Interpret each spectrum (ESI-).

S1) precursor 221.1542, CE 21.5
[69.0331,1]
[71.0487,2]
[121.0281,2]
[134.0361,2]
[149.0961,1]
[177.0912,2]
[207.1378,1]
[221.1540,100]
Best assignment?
Best ion formula, uncertain: C14H21O2-. This scan alone may not settle the call. The spectrum may be mixed. Eluted at 70 s.

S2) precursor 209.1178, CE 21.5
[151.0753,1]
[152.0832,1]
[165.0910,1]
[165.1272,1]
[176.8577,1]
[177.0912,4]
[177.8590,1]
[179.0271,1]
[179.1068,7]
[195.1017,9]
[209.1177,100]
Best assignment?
Best ion formula, uncertain: C12H17O3-. This scan alone may not settle the call. (p = 0.88). Eluted at 70 s.
Assigned peaks: 209.1177 C12H17O3- (precursor); 195.1017 C11H15O3- (loss of CH2); 179.1068 C11H15O2- (loss of CH2O); 177.0912 C11H13O2- (loss of CH4O); 165.0910 C10H13O2- (loss of C2H4O); 152.0832 C9H12O2-•

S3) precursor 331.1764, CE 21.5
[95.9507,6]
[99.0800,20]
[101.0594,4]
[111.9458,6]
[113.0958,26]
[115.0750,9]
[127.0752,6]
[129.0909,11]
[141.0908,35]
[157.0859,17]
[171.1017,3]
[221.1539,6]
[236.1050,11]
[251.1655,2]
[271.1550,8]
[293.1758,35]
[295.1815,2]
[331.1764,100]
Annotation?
Best ion formula, uncertain: C16H27O7-. This ion alone may not settle the call. Eluted at 70 s.

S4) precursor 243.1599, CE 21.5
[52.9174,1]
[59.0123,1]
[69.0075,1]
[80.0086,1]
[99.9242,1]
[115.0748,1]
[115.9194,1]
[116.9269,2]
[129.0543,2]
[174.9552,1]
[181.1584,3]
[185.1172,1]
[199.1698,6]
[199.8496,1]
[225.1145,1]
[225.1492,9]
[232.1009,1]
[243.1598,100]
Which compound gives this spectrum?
Best ion formula, uncertain: C13H23O4-. Likely class: Fatty Acyls. This scan alone may not settle the call. (p = 0.80). Eluted at 71 s.
Assigned peaks: 243.1598 C13H23O4- (precursor); 225.1492 C13H21O3- (loss of H2O); 199.1698 C12H23O2- (loss of CO2)

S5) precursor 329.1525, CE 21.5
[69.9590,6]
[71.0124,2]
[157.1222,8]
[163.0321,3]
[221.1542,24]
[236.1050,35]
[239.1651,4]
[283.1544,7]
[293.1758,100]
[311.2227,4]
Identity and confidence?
Likely formula C17H26O4 ([M+Cl]-, ion C17H26ClO4-). (p = 0.76) The spectrum may be mixed. Eluted at 71 s.
Assigned peaks: 293.1758 C17H25O4- (loss of HCl); 239.1651 C14H23O3- (loss of C3H3ClO); 221.1542 C14H21O2- (loss of C3H5ClO2)

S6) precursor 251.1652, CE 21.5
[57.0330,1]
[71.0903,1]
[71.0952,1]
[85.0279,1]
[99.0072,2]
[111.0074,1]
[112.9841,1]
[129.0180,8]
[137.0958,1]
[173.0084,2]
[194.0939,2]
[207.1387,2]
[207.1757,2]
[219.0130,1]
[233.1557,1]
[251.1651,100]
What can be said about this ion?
Ion formula C15H23O3-; adduct and structure open. The spectrum may be mixed. Eluted at 71 s.

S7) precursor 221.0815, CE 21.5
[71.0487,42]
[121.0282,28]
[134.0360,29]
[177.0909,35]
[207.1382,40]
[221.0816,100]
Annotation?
Likely formula C12H14O4 ([M-H]-, ion C12H13O4-). The spectrum may be mixed. Eluted at 71 s.

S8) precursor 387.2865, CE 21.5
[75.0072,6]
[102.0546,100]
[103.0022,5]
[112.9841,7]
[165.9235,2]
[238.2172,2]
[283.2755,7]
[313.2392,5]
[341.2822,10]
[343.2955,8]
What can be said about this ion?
Best ion formula, uncertain: C20H39N2O5-. Eluted at 71 s.

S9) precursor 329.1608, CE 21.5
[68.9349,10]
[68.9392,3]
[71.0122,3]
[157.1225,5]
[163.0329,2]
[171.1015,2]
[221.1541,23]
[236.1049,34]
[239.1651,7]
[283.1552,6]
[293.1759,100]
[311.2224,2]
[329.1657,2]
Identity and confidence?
Best ion formula, uncertain: C16H25O7-. This scan alone may not settle the call. The spectrum may be mixed. Eluted at 72 s.

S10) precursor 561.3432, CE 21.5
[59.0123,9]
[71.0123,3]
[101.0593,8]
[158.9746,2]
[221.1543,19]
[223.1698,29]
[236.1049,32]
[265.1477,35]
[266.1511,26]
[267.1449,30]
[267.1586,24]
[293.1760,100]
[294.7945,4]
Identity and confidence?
Best ion formula, uncertain: C32H49O8-. (p = 0.57). Eluted at 72 s.
Assigned peaks: 293.1760 C17H25O4-; 267.1449 C11H23O7-; 236.1049 C13H16O4-•; 223.1698 C14H23O2-; 221.1543 C14H21O2-

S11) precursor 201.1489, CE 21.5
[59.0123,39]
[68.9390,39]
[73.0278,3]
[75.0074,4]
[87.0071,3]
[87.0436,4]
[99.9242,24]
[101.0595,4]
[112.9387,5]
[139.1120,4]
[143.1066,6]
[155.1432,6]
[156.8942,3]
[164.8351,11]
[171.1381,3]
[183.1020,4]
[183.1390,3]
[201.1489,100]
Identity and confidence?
Best ion formula, uncertain: C11H21O3-. Eluted at 72 s.

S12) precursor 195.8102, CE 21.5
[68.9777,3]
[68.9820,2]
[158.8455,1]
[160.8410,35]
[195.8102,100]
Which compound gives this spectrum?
Reads as inorganic or metal-containing ion. (p = 0.65). Eluted at 73 s.

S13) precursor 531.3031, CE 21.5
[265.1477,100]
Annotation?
Best ion formula, uncertain: C24H51O8S2-. This ion alone may not settle the call. (p = 0.84). Eluted at 73 s.
Assigned peaks: 265.1477 C12H25O4S-

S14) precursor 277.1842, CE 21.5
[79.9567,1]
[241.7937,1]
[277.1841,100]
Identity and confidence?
Best ion formula, uncertain: C14H29O3S-. This scan alone may not settle the call. (p = 0.70). Eluted at 73 s.
Structure candidates for C14H30O3S [M-H]-, most likely first: tetradecane-1-sulfonic acid, CCCCCCCCCCCCCCS(=O)(=O)O: 0.22; other: 0.78

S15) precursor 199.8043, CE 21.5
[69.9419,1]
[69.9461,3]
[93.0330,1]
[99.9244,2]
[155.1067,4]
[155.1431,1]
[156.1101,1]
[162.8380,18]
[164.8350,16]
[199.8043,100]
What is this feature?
Reads as inorganic or metal-containing ion. This scan alone may not settle the call. (p = 0.78). Eluted at 73 s.

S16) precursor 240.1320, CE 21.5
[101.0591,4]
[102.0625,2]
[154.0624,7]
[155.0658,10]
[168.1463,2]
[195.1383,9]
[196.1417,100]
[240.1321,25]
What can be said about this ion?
Best ion formula, uncertain: C13H19O4-. What was isolated is the M+1 isotope of that ion. Eluted at 73 s.

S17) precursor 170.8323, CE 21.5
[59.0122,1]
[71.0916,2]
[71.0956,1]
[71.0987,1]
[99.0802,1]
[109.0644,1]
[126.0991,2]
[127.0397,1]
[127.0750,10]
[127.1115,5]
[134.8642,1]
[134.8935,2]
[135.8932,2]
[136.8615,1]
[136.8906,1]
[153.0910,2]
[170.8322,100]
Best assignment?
Reads as inorganic or metal-containing ion. This scan alone may not settle the call. (p = 0.78). Eluted at 74 s.

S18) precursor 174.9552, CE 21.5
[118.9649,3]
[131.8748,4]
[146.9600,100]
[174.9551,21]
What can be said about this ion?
Reads as inorganic or metal-containing ion. (p = 0.80). Eluted at 74 s.

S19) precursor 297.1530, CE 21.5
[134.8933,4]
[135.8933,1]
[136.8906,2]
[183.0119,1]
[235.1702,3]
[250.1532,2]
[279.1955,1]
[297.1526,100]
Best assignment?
Best ion formula, uncertain: C16H25O3S-. Eluted at 74 s.

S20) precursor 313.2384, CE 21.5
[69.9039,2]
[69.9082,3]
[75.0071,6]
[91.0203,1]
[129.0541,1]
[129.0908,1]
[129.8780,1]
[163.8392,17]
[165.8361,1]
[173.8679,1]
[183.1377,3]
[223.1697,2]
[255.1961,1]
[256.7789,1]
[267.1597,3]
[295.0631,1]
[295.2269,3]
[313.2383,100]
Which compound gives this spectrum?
Likely formula C18H34O4 ([M-H]-, ion C18H33O4-). Eluted at 75 s.

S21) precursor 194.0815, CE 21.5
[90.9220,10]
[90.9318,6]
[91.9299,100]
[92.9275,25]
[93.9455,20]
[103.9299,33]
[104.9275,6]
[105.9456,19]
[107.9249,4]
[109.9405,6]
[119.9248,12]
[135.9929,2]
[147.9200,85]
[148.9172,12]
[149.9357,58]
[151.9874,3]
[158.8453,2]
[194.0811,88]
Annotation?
Reads as inorganic or metal-containing ion. (p = 0.80) The spectrum may be mixed. Eluted at 75 s.

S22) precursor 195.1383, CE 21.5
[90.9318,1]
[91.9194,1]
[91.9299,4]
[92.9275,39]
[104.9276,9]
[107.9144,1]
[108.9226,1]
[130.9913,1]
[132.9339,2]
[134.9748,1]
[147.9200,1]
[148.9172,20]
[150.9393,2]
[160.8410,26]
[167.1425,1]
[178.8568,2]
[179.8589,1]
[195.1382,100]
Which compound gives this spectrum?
Reads as inorganic or metal-containing ion. (p = 0.80) The spectrum may be mixed. Eluted at 75 s.

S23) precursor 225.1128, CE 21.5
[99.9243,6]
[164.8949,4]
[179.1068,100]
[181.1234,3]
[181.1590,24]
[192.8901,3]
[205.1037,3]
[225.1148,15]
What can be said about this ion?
Best ion formula, uncertain: C12H17O4-. This scan alone may not settle the call. (p = 0.83). Eluted at 76 s.
Assigned peaks: 225.1148 C12H17O4- (precursor); 179.1068 C11H15O2- (loss of CH2O2)

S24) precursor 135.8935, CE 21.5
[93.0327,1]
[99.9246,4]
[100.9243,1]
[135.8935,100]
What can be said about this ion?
Reads as inorganic or metal-containing ion. This scan alone may not settle the call. (p = 0.78). Eluted at 77 s.

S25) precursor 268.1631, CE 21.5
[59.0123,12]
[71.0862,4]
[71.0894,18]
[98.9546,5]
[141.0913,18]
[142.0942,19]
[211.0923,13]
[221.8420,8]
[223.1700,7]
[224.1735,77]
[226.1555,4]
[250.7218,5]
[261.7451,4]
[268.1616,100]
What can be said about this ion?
Best ion formula, uncertain: C15H23O4-. What was isolated is the M+1 isotope of that ion. The spectrum may be mixed. Eluted at 77 s.

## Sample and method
Species: Solanum lycopersicum
Mass spectrometer: Thermo Q Exactive Plus Orbitrap
This injection: strain: Moneymaker; extract: isopropanol/chloroform/methanol lipid extraction; method: C30 reversed phase, negative mode; treatment: control (no waterlogging); material: roots
Data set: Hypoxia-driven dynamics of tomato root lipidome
